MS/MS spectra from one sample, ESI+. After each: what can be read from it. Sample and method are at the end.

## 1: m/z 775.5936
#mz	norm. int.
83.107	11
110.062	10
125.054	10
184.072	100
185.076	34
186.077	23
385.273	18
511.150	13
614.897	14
Best ion formula, uncertain: C42H84N2O8P+. This ion alone may not settle the call.

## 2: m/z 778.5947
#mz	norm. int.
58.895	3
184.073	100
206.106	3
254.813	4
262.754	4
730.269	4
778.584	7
A weak lead: PS O-36:0, C42H84NO9P, [M+H]+.

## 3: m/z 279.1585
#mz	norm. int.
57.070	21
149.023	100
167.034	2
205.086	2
Assigned ions: 149.023 C8H5O3+, 57.070 C4H9+. Tentatively Dibutyl phthalate, CCCCOC(=O)c1ccccc1C(=O)OCCCC or a related isomer (C16H22O4, [M+H]+). Likely class: Benzene and substituted derivatives.
Structure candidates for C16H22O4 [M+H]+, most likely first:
Dibutyl phthalate, CCCCOC(=O)c1ccccc1C(=O)OCCCC: 0.52
Diisobutyl phthalate, CC(C)COC(=O)c1ccccc1C(=O)OCC(C)C: 0.15
none of these: 0.33

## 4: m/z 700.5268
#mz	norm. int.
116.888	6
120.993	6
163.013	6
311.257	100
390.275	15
Assigned ions: 390.275 C20H41NO4P+, 311.257 C19H35O3+. Likely formula C39H74NO7P ([M+H]+, ion C39H75NO7P+). Likely class: Glycerophospholipids.

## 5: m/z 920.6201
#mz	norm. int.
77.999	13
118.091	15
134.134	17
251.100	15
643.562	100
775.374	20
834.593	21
Best ion formula, uncertain: C48H91NO13P+.

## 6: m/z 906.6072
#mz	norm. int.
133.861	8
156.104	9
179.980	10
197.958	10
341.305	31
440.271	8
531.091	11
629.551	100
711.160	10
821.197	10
Best ion formula, uncertain: C47H89NO13P+.

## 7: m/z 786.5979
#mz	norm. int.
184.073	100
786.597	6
Best ion formula, uncertain: C44H85NO8P+. Likely class: Glycerophospholipids. A better scan would help confirm this.

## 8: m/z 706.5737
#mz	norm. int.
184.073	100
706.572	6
Likely formula C39H80NO7P ([M+H]+, ion C39H81NO7P+). Likely class: Glycerophospholipids. A better scan would help confirm this.

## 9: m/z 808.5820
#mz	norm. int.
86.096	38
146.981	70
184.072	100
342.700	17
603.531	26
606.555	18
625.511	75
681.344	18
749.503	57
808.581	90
Peaks explained: 749.503 C41H75NaO8P+, 146.981 C2H5NaO4P+, 86.096 C5H12N+. Best ion formula, uncertain: C44H84NNaO8P+. Likely class: Glycerophospholipids.

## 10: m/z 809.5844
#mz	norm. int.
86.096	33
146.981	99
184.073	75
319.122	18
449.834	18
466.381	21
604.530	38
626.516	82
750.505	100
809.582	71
A weak lead: PC 36:2, C44H84NO8P, [M+Na]+. What was isolated is the M+1 isotope of that ion.

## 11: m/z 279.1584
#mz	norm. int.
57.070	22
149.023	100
Fragment formulas: 149.023 C8H5O3+, 57.070 C4H9+. Tentatively Dibutyl phthalate, CCCCOC(=O)c1ccccc1C(=O)OCCCC or a related isomer (C16H22O4, [M+H]+). Likely class: Benzene and substituted derivatives.
Structure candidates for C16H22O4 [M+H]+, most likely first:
Dibutyl phthalate, CCCCOC(=O)c1ccccc1C(=O)OCCCC: 0.55
Diisobutyl phthalate, CC(C)COC(=O)c1ccccc1C(=O)OCC(C)C: 0.11
none of these: 0.34

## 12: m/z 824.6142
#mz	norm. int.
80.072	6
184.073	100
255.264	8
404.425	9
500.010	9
Fragment formulas: 404.425 C28H54N+, 184.073 C5H15NO4P+. Best ion formula, uncertain: C47H87NO8P+. Likely class: Glycerophospholipids.

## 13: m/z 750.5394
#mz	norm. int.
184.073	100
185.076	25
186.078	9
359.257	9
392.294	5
Peaks explained: 359.257 C23H35O3+, 184.073 C5H15NO4P+. Best ion formula, uncertain: C43H77NO7P+. Likely class: Glycerophospholipids.

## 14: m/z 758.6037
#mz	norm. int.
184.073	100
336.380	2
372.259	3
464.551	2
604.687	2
Best ion formula, uncertain: C43H85NO7P+. Likely class: Glycerophospholipids.

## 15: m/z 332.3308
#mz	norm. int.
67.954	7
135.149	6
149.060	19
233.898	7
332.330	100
Best ion formula, uncertain: C23H42N+.

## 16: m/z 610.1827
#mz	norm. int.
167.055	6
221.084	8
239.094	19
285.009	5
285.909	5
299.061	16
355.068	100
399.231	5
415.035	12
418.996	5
Reads as siloxane background ion.

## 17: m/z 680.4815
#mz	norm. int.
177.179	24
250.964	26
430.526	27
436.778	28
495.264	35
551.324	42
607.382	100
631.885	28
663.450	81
Best ion formula, uncertain: C42H67NO4P+. A better scan would help confirm this.

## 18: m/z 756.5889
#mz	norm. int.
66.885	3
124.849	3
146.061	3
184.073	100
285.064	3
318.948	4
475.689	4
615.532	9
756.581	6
Best ion formula, uncertain: C43H83NO7P+. Likely class: Glycerophospholipids.

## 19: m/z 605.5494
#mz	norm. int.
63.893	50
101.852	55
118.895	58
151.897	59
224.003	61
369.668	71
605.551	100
Reads as inorganic or metal-containing ion.

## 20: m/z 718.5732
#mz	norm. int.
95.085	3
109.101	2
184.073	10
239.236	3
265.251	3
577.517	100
Likely formula C40H80NO7P ([M+H]+, ion C40H81NO7P+). Likely class: Glycerophospholipids. A better scan would help confirm this.

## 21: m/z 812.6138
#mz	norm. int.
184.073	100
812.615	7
Likely formula C46H86NO8P ([M+H]+, ion C46H87NO8P+). Likely class: Glycerophospholipids.

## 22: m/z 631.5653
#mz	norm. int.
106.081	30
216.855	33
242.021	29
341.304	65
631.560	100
Best ion formula, uncertain: C41H75O4+.

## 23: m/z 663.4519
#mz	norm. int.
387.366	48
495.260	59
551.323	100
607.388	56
Neutral losses: C4H8 to 607.388. Tentatively Tris(2,4-di-tert-butylphenyl)phosphate, CC(C)(C)c1ccc(OP(=O)(Oc2ccc(C(C)(C)C)cc2C(C)(C)C)Oc2ccc(C(C)(C)C)cc2C(C)(C)C)c(C(C)(C)C)c1 (C42H63O4P, [M+H]+).

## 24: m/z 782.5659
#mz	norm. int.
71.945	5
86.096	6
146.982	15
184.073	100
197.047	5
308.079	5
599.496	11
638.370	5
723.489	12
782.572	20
Neutral losses: C3H9N to 723.489. Best ion formula, uncertain: C42H82NNaO8P+.

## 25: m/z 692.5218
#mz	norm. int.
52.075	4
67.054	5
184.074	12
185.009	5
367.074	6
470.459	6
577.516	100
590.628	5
Best ion formula, uncertain: C37H75NO8P+. Likely class: Glycerophospholipids.

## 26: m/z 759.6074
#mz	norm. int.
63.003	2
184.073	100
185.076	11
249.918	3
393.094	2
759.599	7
Best ion formula, uncertain: C43H85NO7P+.

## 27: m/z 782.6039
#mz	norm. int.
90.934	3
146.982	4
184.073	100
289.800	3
Best ion formula, uncertain: C45H85NO7P+.

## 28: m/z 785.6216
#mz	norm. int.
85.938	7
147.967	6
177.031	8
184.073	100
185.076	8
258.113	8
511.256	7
Best ion formula, uncertain: C45H87NO7P+.

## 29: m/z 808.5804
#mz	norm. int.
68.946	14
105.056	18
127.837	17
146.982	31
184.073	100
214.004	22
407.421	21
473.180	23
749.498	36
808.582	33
Best ion formula, uncertain: C44H84NNaO8P+.

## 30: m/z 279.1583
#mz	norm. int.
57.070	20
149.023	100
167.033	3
Tentatively Dibutyl phthalate, CCCCOC(=O)c1ccccc1C(=O)OCCCC or a related isomer (C16H22O4, [M+H]+). Likely class: Benzene and substituted derivatives.
Structure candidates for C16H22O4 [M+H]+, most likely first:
Dibutyl phthalate, CCCCOC(=O)c1ccccc1C(=O)OCCCC: 0.55
Diisobutyl phthalate, CC(C)COC(=O)c1ccccc1C(=O)OCC(C)C: 0.11
none of these: 0.34

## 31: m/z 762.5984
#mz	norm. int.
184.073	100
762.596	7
Best ion formula, uncertain: C42H85NO8P+. Likely class: Glycerophospholipids.

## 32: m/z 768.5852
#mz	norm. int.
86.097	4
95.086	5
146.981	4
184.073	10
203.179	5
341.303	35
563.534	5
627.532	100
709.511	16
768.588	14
Neutral losses: C3H9N to 709.511. A weak lead: PC O-34:1, C42H84NO7P, [M+Na]+. A better scan would help confirm this.

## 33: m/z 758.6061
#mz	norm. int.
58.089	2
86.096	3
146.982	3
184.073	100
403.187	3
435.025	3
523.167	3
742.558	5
Best ion formula, uncertain: C43H85NO7P+.

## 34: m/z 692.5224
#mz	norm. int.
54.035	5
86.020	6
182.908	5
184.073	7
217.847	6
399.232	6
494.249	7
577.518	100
Best ion formula, uncertain: C37H75NO8P+. Likely class: Glycerophospholipids.

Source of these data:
Source: Homo sapiens
Instrument: Thermo Q Exactive Orbitrap
Study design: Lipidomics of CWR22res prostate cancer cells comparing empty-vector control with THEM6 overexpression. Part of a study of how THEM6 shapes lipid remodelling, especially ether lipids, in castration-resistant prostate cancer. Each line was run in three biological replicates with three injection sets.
Extract: butanol-methanol 1:1
Strain: CWR22res
Genotype: empty vector control
Material: prostate cancer cells
This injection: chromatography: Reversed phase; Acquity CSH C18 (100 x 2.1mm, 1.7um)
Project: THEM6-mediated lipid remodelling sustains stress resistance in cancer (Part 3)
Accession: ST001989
